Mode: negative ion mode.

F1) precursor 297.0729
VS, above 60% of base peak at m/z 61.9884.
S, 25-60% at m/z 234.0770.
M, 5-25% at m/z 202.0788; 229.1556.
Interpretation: Tentative composition C12H13N2O7-. Confidence 0.65.

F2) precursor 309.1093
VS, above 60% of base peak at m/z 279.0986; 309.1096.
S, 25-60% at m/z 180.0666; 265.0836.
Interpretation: Fragment formulas: 279.0986 C13H15N2O5-, 265.0836 C12H13N2O5-, 180.0666 C9H10NO3-. Ion C14H17N2O6-, likely [M-H]- of C14H18N2O6; structure open. Confidence 0.90.

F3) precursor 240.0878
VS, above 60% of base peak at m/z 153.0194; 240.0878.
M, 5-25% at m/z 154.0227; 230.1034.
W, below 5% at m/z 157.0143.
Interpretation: Ion C11H14NO5-, likely [M-H]- of C11H15NO5; structure open. Confidence 0.88.

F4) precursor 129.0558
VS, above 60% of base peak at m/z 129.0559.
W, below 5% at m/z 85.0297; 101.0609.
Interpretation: Ion formula C6H9O3-; adduct and structure open. A better scan would help confirm this. Confidence 0.98.

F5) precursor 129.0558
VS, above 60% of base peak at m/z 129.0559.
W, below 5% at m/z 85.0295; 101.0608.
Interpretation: Ion formula C6H9O3-; adduct and structure open. A better scan would help confirm this. Confidence 0.98.

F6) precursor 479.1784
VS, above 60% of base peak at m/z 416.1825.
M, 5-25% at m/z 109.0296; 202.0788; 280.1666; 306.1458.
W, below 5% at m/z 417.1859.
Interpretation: Candidate ion formulas, none certain: C21H27N4O9- 0.44. By mass alone: 109.0296 C6H5O2-.

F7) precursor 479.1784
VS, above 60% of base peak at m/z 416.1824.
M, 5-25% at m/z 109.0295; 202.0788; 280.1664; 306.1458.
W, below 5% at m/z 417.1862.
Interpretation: Candidate ion formulas, none certain: C21H27N4O9- 0.45. By mass alone: 109.0295 C6H5O2-.

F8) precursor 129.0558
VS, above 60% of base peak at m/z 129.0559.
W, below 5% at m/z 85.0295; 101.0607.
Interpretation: Ion formula C6H9O3-; adduct and structure open. A better scan would help confirm this. Confidence 0.98.

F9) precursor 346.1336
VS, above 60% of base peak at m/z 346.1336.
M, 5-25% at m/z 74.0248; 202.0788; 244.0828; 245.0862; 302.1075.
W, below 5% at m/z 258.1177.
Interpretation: Ion formula C14H21N2O8-; adduct and structure open. What was isolated is the M+1 isotope of that ion.

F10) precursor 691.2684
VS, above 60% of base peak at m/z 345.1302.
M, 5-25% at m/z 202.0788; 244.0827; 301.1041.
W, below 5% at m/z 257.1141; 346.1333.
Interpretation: The ion at 345.1302 would be the monomer if this is a proton-bound dimer. Candidate ion formulas, none certain: C28H43N4O16- 0.21.

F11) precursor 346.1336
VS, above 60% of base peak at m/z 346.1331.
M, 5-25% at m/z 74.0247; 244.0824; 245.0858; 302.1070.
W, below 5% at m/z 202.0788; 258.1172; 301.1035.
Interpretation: Ion formula C14H21N2O8-; adduct and structure open. What was isolated is the M+1 isotope of that ion.

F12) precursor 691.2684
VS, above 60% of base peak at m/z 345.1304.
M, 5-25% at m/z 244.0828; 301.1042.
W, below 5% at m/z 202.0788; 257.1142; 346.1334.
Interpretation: The ion at 345.1304 would be the monomer if this is a proton-bound dimer. Candidate ion formulas, none certain: C28H43N4O16- 0.19.

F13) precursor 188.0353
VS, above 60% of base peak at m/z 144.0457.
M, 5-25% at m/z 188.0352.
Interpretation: Ion C10H6NO3-, likely [M-H]- of C10H7NO3; structure open. A better scan would help confirm this. Confidence 0.92.
Ranked candidates for C10H7NO3 [M-H]-: 0.14 Kynurenic acid, O=C(O)c1cc(=O)c2ccccc2[nH]1 | 0.05 4-oxo-1H-quinoline-3-carboxylic acid, O=C(O)c1cnc2ccccc2c1O | 0.81 not listed

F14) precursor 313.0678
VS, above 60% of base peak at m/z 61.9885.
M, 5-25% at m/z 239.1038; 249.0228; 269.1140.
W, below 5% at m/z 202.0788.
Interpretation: Candidate ion formulas, none certain: C12H13N2O8- 0.60.

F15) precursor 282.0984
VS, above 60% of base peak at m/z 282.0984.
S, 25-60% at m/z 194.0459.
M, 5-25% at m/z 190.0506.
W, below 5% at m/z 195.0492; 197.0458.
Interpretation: Assigned ions: 197.0458 C9H9O5-, 194.0459 C9H8NO4-, 190.0506 C10H8NO3-. Ion C13H16NO6-, likely [M-H]- of C13H17NO6; structure open. Confidence 0.71.

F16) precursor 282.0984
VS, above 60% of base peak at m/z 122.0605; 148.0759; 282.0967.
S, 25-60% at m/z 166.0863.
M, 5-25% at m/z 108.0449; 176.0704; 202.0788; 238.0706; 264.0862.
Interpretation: Ion C13H16NO6-, likely [M-H]- of C13H17NO6; structure open. A better scan would help confirm this. Confidence 0.79.

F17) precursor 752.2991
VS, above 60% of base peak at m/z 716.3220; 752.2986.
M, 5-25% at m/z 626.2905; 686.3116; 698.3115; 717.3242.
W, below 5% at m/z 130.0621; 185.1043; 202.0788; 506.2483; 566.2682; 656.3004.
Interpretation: Peaks explained: 716.3220 C28H46N9O13-, 698.3115 C28H44N9O12-, 686.3116 C27H44N9O12-. Tentative composition C28H47ClN9O13-. Confidence 0.53.
Ranked candidates for C28H47N9O13 [M+Cl]-: 0.14 CC(=O)N(O)CCCC1NC(=O)CNC(=O)CNC(=O)C(CO)NC(=O)C(CCCN(O)C(C)=O)NC(=O)C(CCCN(O)C(C)=O)NC1=O | 0.06 CC(=O)N(O)CCCC1N=C(O)CN=C(O)CN=C(O)CN=C(O)C(CCCN(O)C(C)=O)N=C(O)C(CCCN(O)C(=O)CCO)N=C1O (in silico) | 0.80 not listed

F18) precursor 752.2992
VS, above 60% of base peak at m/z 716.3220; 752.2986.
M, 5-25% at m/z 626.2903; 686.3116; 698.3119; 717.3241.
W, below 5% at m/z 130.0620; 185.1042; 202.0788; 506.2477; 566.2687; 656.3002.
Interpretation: Fragments: 716.3220 C28H46N9O13-, 698.3119 C28H44N9O12-, 686.3116 C27H44N9O12-. Tentative composition C28H47ClN9O13-. Confidence 0.53.
Ranked candidates for C28H47N9O13 [M+Cl]-: 0.14 CC(=O)N(O)CCCC1NC(=O)CNC(=O)CNC(=O)C(CO)NC(=O)C(CCCN(O)C(C)=O)NC(=O)C(CCCN(O)C(C)=O)NC1=O | 0.06 CC(=O)N(O)CCCC1N=C(O)CN=C(O)CN=C(O)CN=C(O)C(CCCN(O)C(C)=O)N=C(O)C(CCCN(O)C(=O)CCO)N=C1O (in silico) | 0.80 not listed

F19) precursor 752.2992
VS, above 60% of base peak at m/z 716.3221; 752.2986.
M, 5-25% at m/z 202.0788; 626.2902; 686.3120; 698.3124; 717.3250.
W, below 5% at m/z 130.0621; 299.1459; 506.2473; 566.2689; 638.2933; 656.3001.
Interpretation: Assigned ions: 716.3221 C28H46N9O13-, 698.3124 C28H44N9O12-, 686.3120 C27H44N9O12-, 626.2902 C25H40N9O10-. Tentative composition C28H47ClN9O13-. Confidence 0.53.
Ranked candidates for C28H47N9O13 [M+Cl]-: 0.14 CC(=O)N(O)CCCC1NC(=O)CNC(=O)CNC(=O)C(CO)NC(=O)C(CCCN(O)C(C)=O)NC(=O)C(CCCN(O)C(C)=O)NC1=O | 0.06 CC(=O)N(O)CCCC1N=C(O)CN=C(O)CN=C(O)CN=C(O)C(CCCN(O)C(C)=O)N=C(O)C(CCCN(O)C(=O)CCO)N=C1O (in silico) | 0.80 not listed

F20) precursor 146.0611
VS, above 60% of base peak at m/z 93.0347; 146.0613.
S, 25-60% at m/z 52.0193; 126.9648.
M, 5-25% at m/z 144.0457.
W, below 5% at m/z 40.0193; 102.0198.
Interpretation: Main product ions: 93.0347 C6H5O-, 52.0193 C3H2N-. Tentative composition C9H8NO-. Confidence 0.76.

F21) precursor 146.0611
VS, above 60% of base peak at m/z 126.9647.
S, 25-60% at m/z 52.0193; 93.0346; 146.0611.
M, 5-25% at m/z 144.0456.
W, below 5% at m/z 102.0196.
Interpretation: Peaks explained: 93.0346 C6H5O-, 52.0193 C3H2N-. Tentative composition C9H8NO-.

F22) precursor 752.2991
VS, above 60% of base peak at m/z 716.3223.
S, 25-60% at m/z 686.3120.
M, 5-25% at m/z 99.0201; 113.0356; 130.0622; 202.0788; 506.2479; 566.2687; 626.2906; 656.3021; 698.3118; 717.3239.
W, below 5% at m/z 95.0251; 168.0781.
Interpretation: Tentative composition C28H47ClN9O13-. Confidence 0.53.
Ranked candidates for C28H47N9O13 [M+Cl]-: 0.14 CC(=O)N(O)CCCC1NC(=O)CNC(=O)CNC(=O)C(CO)NC(=O)C(CCCN(O)C(C)=O)NC(=O)C(CCCN(O)C(C)=O)NC1=O | 0.06 CC(=O)N(O)CCCC1N=C(O)CN=C(O)CN=C(O)CN=C(O)C(CCCN(O)C(C)=O)N=C(O)C(CCCN(O)C(=O)CCO)N=C1O (in silico) | 0.80 not listed

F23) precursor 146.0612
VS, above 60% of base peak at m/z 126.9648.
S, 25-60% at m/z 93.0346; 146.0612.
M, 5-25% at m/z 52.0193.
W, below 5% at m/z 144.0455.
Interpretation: Fragment formulas: 93.0346 C6H5O-, 52.0193 C3H2N-. Tentative composition C9H8NO-.

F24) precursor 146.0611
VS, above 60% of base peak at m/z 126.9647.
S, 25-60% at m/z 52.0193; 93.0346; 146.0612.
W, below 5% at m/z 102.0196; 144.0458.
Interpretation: Fragments: 93.0346 C6H5O-, 52.0193 C3H2N-. Tentative composition C9H8NO-.

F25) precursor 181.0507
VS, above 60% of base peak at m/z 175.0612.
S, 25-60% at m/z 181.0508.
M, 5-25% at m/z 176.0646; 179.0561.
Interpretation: Ion formula C9H9O4-; adduct and structure open. A better scan would help confirm this. Much of the strong signal is not assigned to this ion.

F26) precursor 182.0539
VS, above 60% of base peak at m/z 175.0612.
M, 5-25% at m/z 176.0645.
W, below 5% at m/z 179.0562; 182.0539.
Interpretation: Tentative composition C9H9O4-. What was isolated is the M+1 isotope of that ion.

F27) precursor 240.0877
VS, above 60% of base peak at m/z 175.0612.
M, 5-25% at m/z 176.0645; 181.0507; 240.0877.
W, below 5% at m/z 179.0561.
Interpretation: Assigned ions: 181.0507 C9H9O4-, 175.0612 C7H11O5-. Tentative composition C11H14NO5-. Confidence 0.89.
Ranked candidates for C11H15NO5 [M-H]-: 0.14 COc1ccc(C(O)C(O)CN)c(C=O)c1O | 0.86 not listed

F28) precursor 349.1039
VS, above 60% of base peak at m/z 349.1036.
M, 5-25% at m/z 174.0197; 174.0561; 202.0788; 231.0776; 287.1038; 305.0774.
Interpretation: Peaks explained: 305.0774 C14H13N2O6-, 231.0776 C12H11N2O3-. Ion C16H17N2O7-, likely [M-H]- of C16H18N2O7; structure open. Confidence 0.76.

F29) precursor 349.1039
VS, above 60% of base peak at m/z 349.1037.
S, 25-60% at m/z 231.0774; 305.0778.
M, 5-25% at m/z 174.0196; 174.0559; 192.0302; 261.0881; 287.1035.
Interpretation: Peaks explained: 305.0778 C14H13N2O6-, 287.1035 C15H15N2O4-, 231.0774 C12H11N2O3-. Ion C16H17N2O7-, likely [M-H]- of C16H18N2O7; structure open. Confidence 0.75.
